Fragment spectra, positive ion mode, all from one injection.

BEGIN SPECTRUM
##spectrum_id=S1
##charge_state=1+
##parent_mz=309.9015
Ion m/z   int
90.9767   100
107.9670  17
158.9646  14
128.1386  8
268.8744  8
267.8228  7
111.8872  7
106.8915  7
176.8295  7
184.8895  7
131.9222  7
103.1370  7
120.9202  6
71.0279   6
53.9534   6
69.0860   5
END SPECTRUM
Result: Likely inorganic or metal-containing ion. Elutes at 501 s.

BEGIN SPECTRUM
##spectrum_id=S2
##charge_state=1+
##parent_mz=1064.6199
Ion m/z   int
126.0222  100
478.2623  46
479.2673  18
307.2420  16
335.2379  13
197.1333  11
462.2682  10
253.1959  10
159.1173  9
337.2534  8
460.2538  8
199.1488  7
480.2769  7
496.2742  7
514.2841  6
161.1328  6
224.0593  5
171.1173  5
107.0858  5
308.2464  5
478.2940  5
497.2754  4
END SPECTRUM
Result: By mass alone: 171.1173 C13H15+, 161.1328 C12H17+, 159.1173 C12H15+. Elutes at 204 s.

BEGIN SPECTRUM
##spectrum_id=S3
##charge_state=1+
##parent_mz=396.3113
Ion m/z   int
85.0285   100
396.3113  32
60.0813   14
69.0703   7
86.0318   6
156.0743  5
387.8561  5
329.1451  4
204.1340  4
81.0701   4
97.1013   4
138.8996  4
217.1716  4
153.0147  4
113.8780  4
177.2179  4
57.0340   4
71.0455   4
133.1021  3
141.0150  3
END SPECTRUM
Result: Composition C23H42NO4+; not identified further. A better scan would help confirm this. Elutes at 289 s.
Peak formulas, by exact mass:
  396.3113 = C23H42NO4+ precursor
  97.1013 = C7H13+
  85.0285 = C4H5O2+
  81.0701 = C6H9+
  69.0703 = C5H9+
  60.0813 = C3H10N+

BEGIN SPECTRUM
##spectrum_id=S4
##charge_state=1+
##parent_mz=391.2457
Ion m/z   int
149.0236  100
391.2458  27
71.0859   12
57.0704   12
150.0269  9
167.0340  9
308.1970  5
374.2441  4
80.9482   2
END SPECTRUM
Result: Ion formula probably C21H36NaO5+. Another ion of the same compound would help confirm this. Elutes at 309 s.
Peak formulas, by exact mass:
  391.2458 = C21H36NaO5+ precursor
  167.0340 = C8H7O4+
  149.0236 = C8H5O3+
  71.0859 = C5H11+
  57.0704 = C4H9+

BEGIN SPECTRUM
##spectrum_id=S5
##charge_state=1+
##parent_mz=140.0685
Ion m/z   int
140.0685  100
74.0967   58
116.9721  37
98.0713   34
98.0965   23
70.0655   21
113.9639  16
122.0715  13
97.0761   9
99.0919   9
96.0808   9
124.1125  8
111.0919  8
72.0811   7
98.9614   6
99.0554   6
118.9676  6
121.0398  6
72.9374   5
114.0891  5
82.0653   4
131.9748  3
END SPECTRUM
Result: By mass alone: 99.0554 C4H7N2O+, 98.0713 C4H8N3+, 72.0811 C4H10N+, 70.0655 C4H8N+. Possible markers: 70.0655 (proline immonium). Elutes at 401 s.

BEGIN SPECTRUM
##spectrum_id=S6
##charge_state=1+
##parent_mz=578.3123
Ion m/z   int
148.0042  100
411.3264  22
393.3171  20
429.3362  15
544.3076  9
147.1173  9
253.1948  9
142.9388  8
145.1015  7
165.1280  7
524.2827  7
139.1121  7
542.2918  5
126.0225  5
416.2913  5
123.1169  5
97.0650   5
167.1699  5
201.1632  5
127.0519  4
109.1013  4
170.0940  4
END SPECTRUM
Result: Ion formula probably C29H49NNaO7S+. Class: Steroids and steroid derivatives. Elutes at 230 s.
Peak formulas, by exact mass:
  253.1948 = C19H25+
  201.1632 = C15H21+
  170.0940 = C10H13NNa+
  165.1280 = C11H17O+
  148.0042 = C2H7NNaO3S+
  147.1173 = C11H15+
  145.1015 = C11H13+
  139.1121 = C9H15O+
  126.0225 = C2H8NO3S+
  123.1169 = C9H15+
  109.1013 = C8H13+
  97.0650 = C6H9O+

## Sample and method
Sample origin: Mus musculus
Instrument: Q Exactive
Sample: material: feces; treatment: mono-colonized with Peptostreptococcus magnus
Study: Mono-Colonized GF Reporter Mice
Accession: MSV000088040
